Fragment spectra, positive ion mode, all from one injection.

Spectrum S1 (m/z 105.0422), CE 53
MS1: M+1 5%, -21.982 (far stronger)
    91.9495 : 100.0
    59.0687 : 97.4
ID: Ion formula C4H6N2Na+; adduct and structure open. This ion alone may not settle the call. Retention 1550 s.

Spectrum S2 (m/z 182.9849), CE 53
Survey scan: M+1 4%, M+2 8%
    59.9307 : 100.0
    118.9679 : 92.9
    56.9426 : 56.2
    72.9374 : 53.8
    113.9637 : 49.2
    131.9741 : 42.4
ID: Reads as inorganic or metal-containing ion. (p = 0.80). Retention 1550 s.

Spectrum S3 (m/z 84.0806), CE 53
    84.0810 : 100.0 <C5H10N+ (precursor)>
    56.0499 : 54.9 <C3H6N+ (loss of C2H4)>
    67.1246 : 12.6
    74.3106 : 11.0
ID: Ion formula C5H10N+; adduct and structure open. This scan alone may not settle the call. (p = 0.98) The spectrum may be mixed. Retention 1550 s.
Structure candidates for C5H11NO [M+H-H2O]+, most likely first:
- N-Butylformamide, CCCCNC=O, p=0.16
- Diethylformamide, CCN(C=O)CC, p=0.03
- none of these, p=0.81

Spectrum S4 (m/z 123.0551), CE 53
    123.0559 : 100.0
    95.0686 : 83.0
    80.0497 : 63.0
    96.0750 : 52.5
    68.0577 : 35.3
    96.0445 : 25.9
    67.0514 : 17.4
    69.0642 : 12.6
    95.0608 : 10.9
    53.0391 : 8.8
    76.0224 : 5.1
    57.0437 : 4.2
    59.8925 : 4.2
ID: Ion formula C6H7N2O+; adduct and structure open. The spectrum may be mixed. Retention 1550 s.

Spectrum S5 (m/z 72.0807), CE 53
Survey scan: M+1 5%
    72.0811 : 100.0 <C4H10N+ (precursor)>
    55.0548 : 24.5 <C4H7+ (loss of NH3)>
    57.0577 : 20.7
    70.0654 : 5.9
    56.0499 : 5.1 <C3H6N+ (loss of CH4)>
ID: Ion formula C4H10N+; adduct and structure open. (p = 1.00). Retention 1551 s.

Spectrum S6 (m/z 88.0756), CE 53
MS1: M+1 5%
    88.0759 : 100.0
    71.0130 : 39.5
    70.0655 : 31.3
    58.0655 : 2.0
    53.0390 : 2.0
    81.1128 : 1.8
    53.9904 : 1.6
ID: Likely formula C4H9NO ([M+H]+, ion C4H10NO+). Retention 1553 s.

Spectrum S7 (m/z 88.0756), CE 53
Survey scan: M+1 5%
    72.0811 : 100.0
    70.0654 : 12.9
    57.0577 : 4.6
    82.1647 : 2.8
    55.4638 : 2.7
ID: Likely formula C4H9NO ([M+H]+, ion C4H10NO+). Retention 1554 s.

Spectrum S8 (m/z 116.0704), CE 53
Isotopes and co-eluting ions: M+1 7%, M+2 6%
    70.0654 : 100.0 <C4H8N+ (loss of CH2O2)>
    71.0130 : 20.3 <C3H3O2+ (loss of C2H7N)>
    88.0396 : 12.3 <C3H6NO2+ (loss of C2H4)>
    116.0708 : 11.7 <C5H10NO2+ (precursor)>
    97.0508 : 4.5
    52.0682 : 3.8
ID: [M+H]+ of C5H9NO2; best candidate, uncertain: Proline, O=C(O)C1CCCN1. (p = 0.59). Retention 1554 s.
Structure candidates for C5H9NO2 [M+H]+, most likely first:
- Proline, O=C(O)C1CCCN1, p=0.59
- none of these, p=0.41

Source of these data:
Organism: Rattus norvegicus
Mass spectrometer: Thermo Q Exactive Orbitrap
Treatment: fluoxetine
Dose: 15 mg/kg/day
Health: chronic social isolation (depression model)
Material: serum
Time: 3 weeks treatment
This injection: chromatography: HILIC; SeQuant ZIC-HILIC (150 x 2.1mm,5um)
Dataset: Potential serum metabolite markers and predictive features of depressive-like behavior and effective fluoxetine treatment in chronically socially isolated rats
